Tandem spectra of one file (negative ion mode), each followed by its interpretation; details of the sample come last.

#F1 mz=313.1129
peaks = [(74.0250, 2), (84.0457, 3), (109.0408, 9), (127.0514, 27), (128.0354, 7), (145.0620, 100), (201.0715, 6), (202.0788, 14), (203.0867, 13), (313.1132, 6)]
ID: Formula: undetermined. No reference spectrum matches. RT 4.6 min. Collision energy 40.

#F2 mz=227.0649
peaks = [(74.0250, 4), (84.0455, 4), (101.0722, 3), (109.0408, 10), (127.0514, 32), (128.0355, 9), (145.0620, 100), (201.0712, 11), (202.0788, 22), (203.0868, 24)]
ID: Formula: undetermined. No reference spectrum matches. RT 4.6 min. Collision energy 40.

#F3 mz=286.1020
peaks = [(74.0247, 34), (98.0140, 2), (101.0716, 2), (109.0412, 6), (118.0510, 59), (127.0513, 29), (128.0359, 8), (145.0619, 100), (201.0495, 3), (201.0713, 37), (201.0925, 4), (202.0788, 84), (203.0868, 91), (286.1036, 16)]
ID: C9H15F3N3O4-; most likely C7H15N3O2 as [M+CF3COO]-. No structure assigned. This ion alone may not settle the call. Estimated probability 0.80. RT 4.6 min. Collision energy 40.
Annotated peaks: 74.0247 C2H4NO2-; 118.0510 C4H8NO3- (C5H7F3N2O lost); 127.0513 C5H7N2O2- (C4H8F3NO2 lost); 145.0619 C5H9N2O3- (C4H6F3NO lost); 286.1036 precursor

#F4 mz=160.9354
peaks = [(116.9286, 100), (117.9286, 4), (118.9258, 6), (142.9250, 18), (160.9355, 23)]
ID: Likely inorganic or metal-containing ion. Estimated probability 0.80. RT 4.6 min. Collision energy 40.

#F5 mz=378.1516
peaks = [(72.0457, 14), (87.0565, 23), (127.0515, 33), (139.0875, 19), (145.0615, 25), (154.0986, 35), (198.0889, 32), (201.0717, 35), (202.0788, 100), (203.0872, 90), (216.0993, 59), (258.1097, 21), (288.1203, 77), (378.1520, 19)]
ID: Precursor loses C6H10O5 to 216.0993, C6H12O6 to 198.0889. Formula: undetermined. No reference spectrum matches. RT 4.6 min. Collision energy 40.

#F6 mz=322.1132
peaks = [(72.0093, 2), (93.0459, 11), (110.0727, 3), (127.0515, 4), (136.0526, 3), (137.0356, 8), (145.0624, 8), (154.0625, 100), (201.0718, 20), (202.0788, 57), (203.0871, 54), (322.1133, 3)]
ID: Formula: undetermined. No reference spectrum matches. RT 4.6 min. Collision energy 40.

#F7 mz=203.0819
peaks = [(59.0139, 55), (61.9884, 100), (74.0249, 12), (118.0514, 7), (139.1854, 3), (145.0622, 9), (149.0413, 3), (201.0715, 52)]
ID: Formula: undetermined. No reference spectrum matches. The spectrum may be mixed. RT 4.6 min. Collision energy 60.

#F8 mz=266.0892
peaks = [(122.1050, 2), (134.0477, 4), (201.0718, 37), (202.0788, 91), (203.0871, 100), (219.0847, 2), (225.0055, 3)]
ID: Ion formula probably C10H12N5O4-. Much of the strong signal is not assigned to this ion. RT 4.6 min. Collision energy 50.

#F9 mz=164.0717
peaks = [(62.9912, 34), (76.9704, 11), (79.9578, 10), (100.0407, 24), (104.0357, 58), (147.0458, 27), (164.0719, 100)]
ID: The ion is C9H10NO2-. The spectrum may be mixed. RT 4.6 min. Collision energy 10.

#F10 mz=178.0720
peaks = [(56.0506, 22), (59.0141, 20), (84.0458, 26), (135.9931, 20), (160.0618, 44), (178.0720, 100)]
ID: Tentatively Tricine, O=C(O)CNC(CO)(CO)CO (C6H13NO5, [M-H]-). Estimated probability 0.51. RT 4.6 min. Collision energy 30.
Candidates for C6H13NO5 [M-H]-, with the chance of each: 51% Tricine, O=C(O)CNC(CO)(CO)CO; 13% 2-(2,3,4-trihydroxybutylamino)acetic acid, O=C(O)CNCC(O)C(O)CO; 3% O=C(O)C[N+]([O-])(CCO)CCO (in silico); 33% none of these
Annotated peaks: 56.0506 C3H6N- (C3H6O5 lost); 59.0141 C2H3O2- (C4H9NO3 lost); 84.0458 C4H6NO- (C2H6O4 lost); 160.0618 C6H10NO4- (H2O lost); 178.0720 precursor

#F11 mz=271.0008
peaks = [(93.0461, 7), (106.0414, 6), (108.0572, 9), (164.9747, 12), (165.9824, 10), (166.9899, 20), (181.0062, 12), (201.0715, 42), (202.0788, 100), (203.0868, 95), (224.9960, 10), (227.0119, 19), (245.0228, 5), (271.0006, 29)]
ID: Precursor loses CO2 to 227.0119. Formula: undetermined. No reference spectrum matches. RT 4.6 min. Collision energy 40.

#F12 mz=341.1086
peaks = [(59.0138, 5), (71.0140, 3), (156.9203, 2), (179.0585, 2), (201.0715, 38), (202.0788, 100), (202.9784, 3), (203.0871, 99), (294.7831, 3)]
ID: Formula candidates: C15H22N2O3PS- (86% of fragment height). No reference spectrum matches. RT 4.6 min. Collision energy 40.

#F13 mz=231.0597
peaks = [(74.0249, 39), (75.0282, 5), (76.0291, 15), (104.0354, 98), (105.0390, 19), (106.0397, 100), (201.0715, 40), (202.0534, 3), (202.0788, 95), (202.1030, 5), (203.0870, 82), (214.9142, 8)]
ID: Formula: undetermined. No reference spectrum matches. RT 4.7 min. Collision energy 40.

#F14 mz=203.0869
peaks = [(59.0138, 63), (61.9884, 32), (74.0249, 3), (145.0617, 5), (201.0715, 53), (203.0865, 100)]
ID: Formula: undetermined. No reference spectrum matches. The spectrum may be mixed. RT 4.7 min. Collision energy 40.

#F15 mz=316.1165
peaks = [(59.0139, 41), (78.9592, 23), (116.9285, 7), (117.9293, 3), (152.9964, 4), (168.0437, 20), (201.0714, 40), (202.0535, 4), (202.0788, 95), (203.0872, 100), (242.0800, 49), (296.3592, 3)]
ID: The ion is C10H23NO8P-. A better scan would help confirm this. Much of the strong signal is not assigned to this ion. RT 4.7 min. Collision energy 40.

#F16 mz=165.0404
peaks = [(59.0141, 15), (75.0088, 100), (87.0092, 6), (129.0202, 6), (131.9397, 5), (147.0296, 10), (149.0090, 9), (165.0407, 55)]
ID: Likely Xylonic acid, O=C(O)C(O)C(O)C(O)CO (C5H10O6, [M-H]-). Estimated probability 0.76. RT 4.7 min. Collision energy 40.
Candidates for C5H10O6 [M-H]-, with the chance of each: 76% Xylonic acid, O=C(O)C(O)C(O)C(O)CO; 24% none of these
Annotated peaks: 59.0141 C2H3O2- acetate or sugar cross-ring ion; 75.0088 C2H3O3- (C3H6O3 lost); 87.0092 C3H3O3- (C2H6O3 lost); 129.0202 C5H5O4- (2 H2O lost); 147.0296 C5H7O5- (H2O lost); 149.0090 C4H5O6- (CH4 lost); 165.0407 precursor

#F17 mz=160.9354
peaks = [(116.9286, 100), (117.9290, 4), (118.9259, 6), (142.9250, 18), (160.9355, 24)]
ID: Likely inorganic or metal-containing ion. Estimated probability 0.80. RT 4.7 min. Collision energy 40.

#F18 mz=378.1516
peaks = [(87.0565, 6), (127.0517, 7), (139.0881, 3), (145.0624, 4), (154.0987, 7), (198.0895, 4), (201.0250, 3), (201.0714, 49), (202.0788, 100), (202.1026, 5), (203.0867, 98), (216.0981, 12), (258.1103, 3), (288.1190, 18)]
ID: Precursor loses C6H10O5 to 216.0981. Formula: undetermined. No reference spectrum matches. RT 4.7 min. Collision energy 40.

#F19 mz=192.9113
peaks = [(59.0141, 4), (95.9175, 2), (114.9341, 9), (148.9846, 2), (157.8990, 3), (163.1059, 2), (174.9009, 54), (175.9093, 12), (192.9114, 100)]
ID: Likely inorganic or metal-containing ion. Estimated probability 0.80. RT 4.7 min. Collision energy 40.

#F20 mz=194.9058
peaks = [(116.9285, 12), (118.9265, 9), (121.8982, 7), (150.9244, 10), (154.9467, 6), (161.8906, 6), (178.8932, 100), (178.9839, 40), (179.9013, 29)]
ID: Likely inorganic or metal-containing ion. Estimated probability 0.80. RT 4.7 min. Collision energy 40.

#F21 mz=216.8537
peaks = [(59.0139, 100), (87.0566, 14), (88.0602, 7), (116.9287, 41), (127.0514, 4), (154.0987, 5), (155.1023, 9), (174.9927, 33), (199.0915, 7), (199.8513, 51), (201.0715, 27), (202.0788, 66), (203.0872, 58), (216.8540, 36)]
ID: Formula: undetermined. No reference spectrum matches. The spectrum may be mixed. RT 4.7 min. Collision energy 40.

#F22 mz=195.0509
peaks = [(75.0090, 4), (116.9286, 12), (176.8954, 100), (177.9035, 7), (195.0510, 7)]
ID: Ion formula probably C6H11O7-. The spectrum may be mixed. RT 4.7 min. Collision energy 30.

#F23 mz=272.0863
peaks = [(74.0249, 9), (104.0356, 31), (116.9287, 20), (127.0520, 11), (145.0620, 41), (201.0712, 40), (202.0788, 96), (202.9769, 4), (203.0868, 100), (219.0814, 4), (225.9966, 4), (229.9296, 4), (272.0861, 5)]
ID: Formula: undetermined. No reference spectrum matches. RT 4.7 min. Collision energy 40.

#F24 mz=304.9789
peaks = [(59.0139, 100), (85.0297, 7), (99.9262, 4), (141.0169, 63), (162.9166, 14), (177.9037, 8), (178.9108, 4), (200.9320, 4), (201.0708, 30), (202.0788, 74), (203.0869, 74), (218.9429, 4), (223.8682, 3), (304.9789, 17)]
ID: Formula: undetermined. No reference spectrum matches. The spectrum may be mixed. RT 4.7 min. Collision energy 40.

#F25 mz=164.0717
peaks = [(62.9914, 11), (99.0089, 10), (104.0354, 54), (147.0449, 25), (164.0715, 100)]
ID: C9H10NO2-; most likely C9H11NO2 as [M-H]-. No structure assigned. RT 4.7 min. Collision energy 10.

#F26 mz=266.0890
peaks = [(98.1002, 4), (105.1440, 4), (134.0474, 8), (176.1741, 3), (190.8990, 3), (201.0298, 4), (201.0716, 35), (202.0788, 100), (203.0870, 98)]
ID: Ion formula probably C10H12N5O4-. Much of the strong signal is not assigned to this ion. RT 4.7 min. Collision energy 50.

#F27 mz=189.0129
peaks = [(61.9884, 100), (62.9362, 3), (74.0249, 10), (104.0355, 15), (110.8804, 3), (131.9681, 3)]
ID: Formula: undetermined. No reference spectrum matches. RT 4.7 min. Collision energy 40.

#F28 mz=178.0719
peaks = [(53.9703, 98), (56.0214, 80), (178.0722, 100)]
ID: The ion is C6H12NO5-. A better scan would help confirm this. The spectrum may be mixed. RT 4.7 min. Collision energy 30.

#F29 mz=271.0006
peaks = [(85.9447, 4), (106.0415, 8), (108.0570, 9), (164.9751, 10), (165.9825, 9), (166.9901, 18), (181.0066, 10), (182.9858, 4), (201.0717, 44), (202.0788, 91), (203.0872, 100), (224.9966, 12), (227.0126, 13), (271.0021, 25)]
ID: Formula: undetermined. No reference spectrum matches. RT 4.8 min. Collision energy 40.

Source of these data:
MS platform: Thermo Orbitrap Exploris 120
Preparation in this study: Cells extracted with cold 80% methanol, sonicated, dried under nitrogen and reconstituted. HILIC ( Atlantis Premier BEH Z-HILIC) on Orbitrap Exploris 120, negative ESI, m/z 70-1050, MS2 HCD.
Sample: run type: pooled QC; material: Colon; chromatography: HILIC; Atlantis Premier BEH Z-HILIC Column (2.1 × 100 mm, 1.7 μm)
Study: Metabolic Flux Analysis of Glycolysis and the Pentose Phosphate Pathway Using U-¹³C-Glucose Stable Isotope Tracing in WT type and TIGAR-knockout HIEC-6 cells
